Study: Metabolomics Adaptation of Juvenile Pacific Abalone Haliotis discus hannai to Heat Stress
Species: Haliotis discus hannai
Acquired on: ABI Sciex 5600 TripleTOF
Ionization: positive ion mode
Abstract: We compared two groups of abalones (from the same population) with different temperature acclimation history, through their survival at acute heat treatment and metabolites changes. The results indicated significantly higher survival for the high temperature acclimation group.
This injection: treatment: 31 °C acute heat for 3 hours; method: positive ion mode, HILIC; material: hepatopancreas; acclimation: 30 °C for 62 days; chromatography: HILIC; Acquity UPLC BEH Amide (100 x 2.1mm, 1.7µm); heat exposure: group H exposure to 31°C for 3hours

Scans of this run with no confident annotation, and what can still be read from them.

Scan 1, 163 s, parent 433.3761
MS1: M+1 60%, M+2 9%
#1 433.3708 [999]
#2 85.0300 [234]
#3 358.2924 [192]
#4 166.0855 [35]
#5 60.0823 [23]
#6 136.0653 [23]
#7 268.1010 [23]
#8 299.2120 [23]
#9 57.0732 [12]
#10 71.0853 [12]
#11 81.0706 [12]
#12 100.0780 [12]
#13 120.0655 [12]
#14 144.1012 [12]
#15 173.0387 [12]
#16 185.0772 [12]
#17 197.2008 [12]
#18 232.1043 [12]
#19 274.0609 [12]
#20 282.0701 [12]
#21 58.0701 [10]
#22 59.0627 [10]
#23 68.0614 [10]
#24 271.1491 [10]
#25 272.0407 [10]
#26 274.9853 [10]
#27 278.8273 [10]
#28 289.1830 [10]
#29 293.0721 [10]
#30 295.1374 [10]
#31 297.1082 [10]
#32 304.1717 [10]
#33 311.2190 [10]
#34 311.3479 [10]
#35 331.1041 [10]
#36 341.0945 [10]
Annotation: Tentative formulas, best first: C27H49N2O2+ (53% of fragment height). Small ions: 85.0300 C4H5O2+, 60.0823 C3H10N+. Commonly read as 85.0300 (the acylcarnitine marker), though other structures fit.

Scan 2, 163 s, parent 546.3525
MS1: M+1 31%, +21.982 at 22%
#1 184.0749 [999] C5H15NO4P+
#2 546.3506 [40]
#3 528.3373 [11]
#4 125.0009 [11]
Annotation: Composition C28H53NO7P+; not identified further. Likely class: Glycerophospholipids. A better scan would help confirm this. Estimated probability 0.97.

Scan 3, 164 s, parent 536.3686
#1 184.0751 [999] C5H15NO4P+
#2 281.0494 [244]
#3 147.0668 [158] C6H11O4+
#4 494.3476 [154]
#5 415.0284 [117]
#6 536.3755 [50] precursor
#7 86.0973 [42] C5H12N+
#8 223.0633 [31]
#9 341.0196 [31]
#10 73.0501 [25]
#11 221.0823 [25]
#12 299.0640 [25]
#13 503.1095 [25]
#14 104.1061 [19]
#15 125.0011 [19]
#16 326.9749 [19]
#17 207.0315 [13]
#18 268.1058 [13]
#19 282.0515 [13]
#20 297.0770 [13]
#21 518.3689 [13]
Annotation: Tentative composition C27H55NO7P+. Estimated probability 0.69. The spectrum may be mixed.

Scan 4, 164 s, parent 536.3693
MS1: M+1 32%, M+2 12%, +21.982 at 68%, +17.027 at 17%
#1 184.0732 [999] C5H15NO4P+
#2 281.0470 [134]
#3 500.3899 [123]
#4 415.0312 [72]
#5 536.3723 [55] precursor
#6 147.0685 [45]
#7 341.0144 [36]
#8 221.0865 [19]
#9 86.0986 [17]
#10 503.1064 [15]
#11 518.3625 [12]
Annotation: Ion C27H55NO7P+, likely [M+H]+ of C27H54NO7P; structure open. Likely class: Glycerophospholipids. Estimated probability 0.93.

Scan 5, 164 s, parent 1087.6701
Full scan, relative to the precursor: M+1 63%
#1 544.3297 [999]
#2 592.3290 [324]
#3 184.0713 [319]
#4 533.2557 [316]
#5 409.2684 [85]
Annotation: Tentative composition C56H101N2O14P2+. This ion alone may not settle the call.

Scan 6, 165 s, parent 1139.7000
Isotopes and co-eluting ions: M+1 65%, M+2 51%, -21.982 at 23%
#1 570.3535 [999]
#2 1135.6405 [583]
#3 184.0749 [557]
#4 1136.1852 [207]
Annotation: Composition C60H105N2O14P2+; not identified further. This ion alone may not settle the call.

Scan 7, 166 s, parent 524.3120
#1 184.0750 [999] C5H15NO4P+
#2 185.0792 [120]
#3 186.0785 [71]
#4 522.3500 [32]
#5 524.3045 [21]
#6 86.0999 [20]
#7 125.0041 [14]
#8 504.3362 [12]
Annotation: Tentative composition C28H47NO6P+. Estimated probability 0.70.

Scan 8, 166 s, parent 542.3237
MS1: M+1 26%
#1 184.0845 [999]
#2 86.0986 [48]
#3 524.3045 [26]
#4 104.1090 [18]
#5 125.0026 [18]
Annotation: Composition C26H50NNaO7P+; not identified further. This ion alone may not settle the call.

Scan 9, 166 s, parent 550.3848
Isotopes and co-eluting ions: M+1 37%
#1 184.0769 [999] C12H10NO+
#2 542.3182 [91]
#3 524.3045 [29]
#4 86.0986 [22]
#5 125.0026 [12]
Annotation: Probably LPC 20:1 or its isomer PC O-20:1, C28H56NO7P, as [M+H]+. Estimated probability 0.72.

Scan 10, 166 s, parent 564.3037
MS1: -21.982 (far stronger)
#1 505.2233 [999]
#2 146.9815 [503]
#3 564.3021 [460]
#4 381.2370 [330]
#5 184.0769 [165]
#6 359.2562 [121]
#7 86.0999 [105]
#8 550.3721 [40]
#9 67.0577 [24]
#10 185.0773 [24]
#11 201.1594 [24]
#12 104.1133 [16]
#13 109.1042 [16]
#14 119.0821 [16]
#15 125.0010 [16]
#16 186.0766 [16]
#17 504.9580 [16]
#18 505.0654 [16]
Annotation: Composition C28H48NNaO7P+; not identified further. This ion alone may not settle the call.

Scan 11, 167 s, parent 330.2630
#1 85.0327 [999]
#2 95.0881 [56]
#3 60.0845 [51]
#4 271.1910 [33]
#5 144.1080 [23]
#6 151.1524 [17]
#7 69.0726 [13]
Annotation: Tentative composition C18H36NO4+. This spectrum alone may not be enough to confirm it. Some main peaks are unassigned, so the spectrum may be mixed.

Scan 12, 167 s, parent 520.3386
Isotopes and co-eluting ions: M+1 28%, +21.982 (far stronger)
#1 184.0751 [999] C5H15NO4P+
#2 86.0986 [21]
#3 520.3352 [17]
Annotation: Probably LPC 18:2, C26H50NO7P, as [M+H]+. Estimated probability 0.84.

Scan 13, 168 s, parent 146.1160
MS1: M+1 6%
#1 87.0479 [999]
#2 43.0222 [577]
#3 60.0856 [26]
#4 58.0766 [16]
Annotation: Composition C7H16NO2+; not identified further. Some main peaks are unassigned, so the spectrum may be mixed.

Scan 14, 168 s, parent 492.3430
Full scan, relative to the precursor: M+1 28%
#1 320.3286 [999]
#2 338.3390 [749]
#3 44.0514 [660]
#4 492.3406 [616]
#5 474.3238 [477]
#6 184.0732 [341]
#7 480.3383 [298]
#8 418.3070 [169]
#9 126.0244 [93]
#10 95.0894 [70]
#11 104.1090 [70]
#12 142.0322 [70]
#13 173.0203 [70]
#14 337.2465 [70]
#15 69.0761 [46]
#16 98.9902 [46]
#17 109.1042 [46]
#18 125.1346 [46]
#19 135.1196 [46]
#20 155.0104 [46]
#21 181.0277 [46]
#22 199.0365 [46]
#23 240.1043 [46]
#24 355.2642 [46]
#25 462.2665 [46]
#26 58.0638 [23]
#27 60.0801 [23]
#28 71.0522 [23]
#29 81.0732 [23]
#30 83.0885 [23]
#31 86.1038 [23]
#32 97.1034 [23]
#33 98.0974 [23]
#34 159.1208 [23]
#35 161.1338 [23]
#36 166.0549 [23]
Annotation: Small ions: 104.1090 C5H14NO+, 44.0514 C2H6N+.

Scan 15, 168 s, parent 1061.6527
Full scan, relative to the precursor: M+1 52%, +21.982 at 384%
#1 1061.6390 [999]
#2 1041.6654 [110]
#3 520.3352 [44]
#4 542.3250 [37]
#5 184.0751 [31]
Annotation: Composition C52H100N2NaO14P2+; not identified further. This ion alone may not settle the call.
